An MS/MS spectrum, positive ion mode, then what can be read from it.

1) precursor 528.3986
72.0809 8 C4H10N+
114.0914 21 C6H12NO+
126.1281 4
185.1648 37 C10H21N2O+
228.1704 9 C11H22N3O2+
320.2586 4 C20H34NO2+
338.2685 22 C20H36NO3+
409.3427 7 C24H45N2O3+
468.3792 100 C26H50N3O4+
528.4005 99 precursor
Call: Likely formula C28H53N3O6 ([M+H]+, ion C28H54N3O6+). Estimated probability 0.74. Retention time: 4.7 min.

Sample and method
Sample origin: Ceratotherium simum
Mass spectrometer: Q Exactive
Run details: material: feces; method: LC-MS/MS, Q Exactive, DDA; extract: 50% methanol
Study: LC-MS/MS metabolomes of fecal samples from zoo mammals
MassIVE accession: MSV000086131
